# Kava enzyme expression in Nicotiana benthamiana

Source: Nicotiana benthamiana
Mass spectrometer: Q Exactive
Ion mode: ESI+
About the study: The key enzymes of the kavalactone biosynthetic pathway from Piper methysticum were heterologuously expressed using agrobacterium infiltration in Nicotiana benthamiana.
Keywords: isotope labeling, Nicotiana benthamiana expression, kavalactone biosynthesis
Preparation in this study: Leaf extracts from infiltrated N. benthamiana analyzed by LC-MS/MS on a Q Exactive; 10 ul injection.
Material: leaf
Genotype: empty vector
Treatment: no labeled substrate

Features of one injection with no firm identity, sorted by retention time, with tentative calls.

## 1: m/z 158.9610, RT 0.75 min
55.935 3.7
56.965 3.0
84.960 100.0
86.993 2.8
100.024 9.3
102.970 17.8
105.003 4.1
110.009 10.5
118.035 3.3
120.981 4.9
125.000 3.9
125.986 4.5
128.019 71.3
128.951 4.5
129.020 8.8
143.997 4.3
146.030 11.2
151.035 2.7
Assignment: Reads as inorganic or metal-containing ion. Confidence 0.80.

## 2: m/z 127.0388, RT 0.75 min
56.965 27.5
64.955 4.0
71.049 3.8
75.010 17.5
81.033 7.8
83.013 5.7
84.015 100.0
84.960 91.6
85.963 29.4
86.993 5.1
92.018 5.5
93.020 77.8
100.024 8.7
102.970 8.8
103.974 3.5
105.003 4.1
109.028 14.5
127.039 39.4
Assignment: Losses from the precursor: H2O to 109.028. Peaks explained: 109.028 C6H5O2+, 83.013 C4H3O2+, 81.033 C5H5O+. Tentative composition C6H7O3+. Much of the strong signal is not assigned to this ion.

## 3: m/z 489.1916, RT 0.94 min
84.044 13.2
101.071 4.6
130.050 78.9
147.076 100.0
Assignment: Small ions: 147.076 C5H11N2O3+, 130.050 C5H8NO3+, 84.044 C4H6NO+.

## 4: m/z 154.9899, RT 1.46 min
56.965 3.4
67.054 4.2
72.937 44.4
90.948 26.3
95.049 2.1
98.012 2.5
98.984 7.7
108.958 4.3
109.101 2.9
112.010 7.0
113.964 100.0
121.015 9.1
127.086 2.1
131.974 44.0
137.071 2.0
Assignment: Reads as inorganic or metal-containing ion. Confidence 0.80.

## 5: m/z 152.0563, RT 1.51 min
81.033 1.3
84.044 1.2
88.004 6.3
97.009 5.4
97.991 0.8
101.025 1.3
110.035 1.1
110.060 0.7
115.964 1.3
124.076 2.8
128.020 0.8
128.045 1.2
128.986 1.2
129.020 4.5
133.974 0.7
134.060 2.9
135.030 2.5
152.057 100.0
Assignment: Losses from the precursor: NH3 to 135.030. Main product ions: 135.030 C5H3N4O+, 110.035 C4H4N3O+. Ion formula C5H6N5O+; adduct and structure open.

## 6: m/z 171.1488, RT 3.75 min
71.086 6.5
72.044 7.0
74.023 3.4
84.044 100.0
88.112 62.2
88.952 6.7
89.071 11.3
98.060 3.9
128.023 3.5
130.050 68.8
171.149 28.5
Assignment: Assigned ions: 89.071 C3H9N2O+, 88.112 C5H14N+, 84.044 C4H6NO+. Tentative composition C9H19N2O+. May be an in-source fragment. Confidence 0.81.

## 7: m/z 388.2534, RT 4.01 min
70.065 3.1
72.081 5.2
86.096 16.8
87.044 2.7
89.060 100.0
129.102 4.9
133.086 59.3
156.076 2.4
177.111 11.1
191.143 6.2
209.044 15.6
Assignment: Main product ions: 191.143 C13H19O+, 177.111 C8H17O4+, 133.086 C6H13O3+, 89.060 C4H9O2+. Likely Octaethylene glycol, OCCOCCOCCOCCOCCOCCOCCOCCO (C16H34O9, [M+NH4]+). Class: Organooxygen compounds. Confidence 0.88.
Chance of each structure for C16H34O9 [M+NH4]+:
  Octaethylene glycol, OCCOCCOCCOCCOCCOCCOCCOCCO (0.88)
  other (0.12)

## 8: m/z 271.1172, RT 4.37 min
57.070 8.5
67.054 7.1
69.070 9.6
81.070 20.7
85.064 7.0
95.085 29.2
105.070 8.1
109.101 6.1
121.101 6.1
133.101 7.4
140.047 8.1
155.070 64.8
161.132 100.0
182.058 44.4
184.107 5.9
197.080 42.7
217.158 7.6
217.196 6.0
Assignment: Losses from the precursor: C6H8O6 to 95.085. Assigned ions: 197.080 C10H13O4+, 155.070 C8H11O3+, 95.085 C7H11+. Tentative composition C13H19O6+. Confidence 0.55.

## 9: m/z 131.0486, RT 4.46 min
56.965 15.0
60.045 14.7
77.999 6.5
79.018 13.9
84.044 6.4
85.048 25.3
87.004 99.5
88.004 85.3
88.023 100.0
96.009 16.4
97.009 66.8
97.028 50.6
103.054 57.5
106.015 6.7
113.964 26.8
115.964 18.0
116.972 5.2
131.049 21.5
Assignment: Losses from the precursor: CO to 103.054. Ion formula C9H7O+; adduct and structure open. May be an in-source fragment. Much of the strong signal is not assigned to this ion.

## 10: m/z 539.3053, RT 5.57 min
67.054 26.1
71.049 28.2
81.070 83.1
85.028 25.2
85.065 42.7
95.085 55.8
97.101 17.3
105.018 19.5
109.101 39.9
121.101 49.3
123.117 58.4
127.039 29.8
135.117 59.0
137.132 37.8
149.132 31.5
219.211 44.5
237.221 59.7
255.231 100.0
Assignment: Small ions: 135.117 C10H15+, 123.117 C9H15+, 121.101 C9H13+, 95.085 C7H11+, 81.070 C6H9+.

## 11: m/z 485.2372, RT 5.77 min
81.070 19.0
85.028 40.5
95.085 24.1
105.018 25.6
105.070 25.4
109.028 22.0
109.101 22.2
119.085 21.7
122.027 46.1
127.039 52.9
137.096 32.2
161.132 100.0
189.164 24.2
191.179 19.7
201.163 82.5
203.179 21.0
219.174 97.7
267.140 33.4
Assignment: Losses from the precursor: C12H20O10 to 161.132. Main product ions: 219.174 C15H23O+, 161.132 C12H17+. Likely formula C24H36O10 ([M+H]+, ion C24H37O10+). Confidence 0.77.

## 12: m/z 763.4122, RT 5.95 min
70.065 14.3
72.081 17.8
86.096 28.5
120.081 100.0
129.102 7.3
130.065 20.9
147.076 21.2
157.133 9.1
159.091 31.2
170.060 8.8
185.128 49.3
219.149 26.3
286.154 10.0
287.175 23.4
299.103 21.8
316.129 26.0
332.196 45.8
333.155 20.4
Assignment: Small ions: 159.091 C10H11N2+, 147.076 C5H11N2O3+, 130.065 C9H8N+, 120.081 C8H10N+, 86.096 C5H12N+.

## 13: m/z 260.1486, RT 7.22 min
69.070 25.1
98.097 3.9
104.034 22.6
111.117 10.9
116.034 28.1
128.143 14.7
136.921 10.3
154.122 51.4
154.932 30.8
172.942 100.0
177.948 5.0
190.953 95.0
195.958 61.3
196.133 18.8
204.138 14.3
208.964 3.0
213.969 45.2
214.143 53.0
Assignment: Losses from the precursor: CH2O2 to 214.143, CH2O2 + H2O to 196.133. Fragments: 214.143 C11H20NO3+, 154.122 C9H16NO+, 116.034 C4H6NO3+. Likely formula C12H21NO5 ([M+H]+, ion C12H22NO5+). Much of the strong signal is not assigned to this ion.

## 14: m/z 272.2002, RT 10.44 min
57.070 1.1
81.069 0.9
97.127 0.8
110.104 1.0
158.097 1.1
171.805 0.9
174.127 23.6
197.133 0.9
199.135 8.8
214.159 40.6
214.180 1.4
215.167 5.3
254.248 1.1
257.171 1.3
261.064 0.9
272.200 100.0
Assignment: Main product ions: 214.159 C15H20N+, 174.127 C12H16N+. Tentative composition C18H26NO+. Confidence 0.84.

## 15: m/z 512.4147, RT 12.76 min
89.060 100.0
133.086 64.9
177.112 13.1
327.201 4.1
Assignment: Fragment formulas: 177.112 C8H17O4+, 133.086 C6H13O3+, 89.060 C4H9O2+. Tentatively Dodecylheptaglycol, CCCCCCCCCCCCOCCOCCOCCOCCOCCOCCOCCO or a related isomer (C26H54O8, [M+NH4]+). Class: Organooxygen compounds. Confidence 0.59.
Chance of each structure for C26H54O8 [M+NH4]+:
  Dodecylheptaglycol, CCCCCCCCCCCCOCCOCCOCCOCCOCCOCCOCCO (0.59)
  other (0.41)

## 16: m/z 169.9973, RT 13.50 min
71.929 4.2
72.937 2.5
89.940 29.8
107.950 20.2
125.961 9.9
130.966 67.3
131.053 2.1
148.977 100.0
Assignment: Reads as inorganic or metal-containing ion. Confidence 0.80.
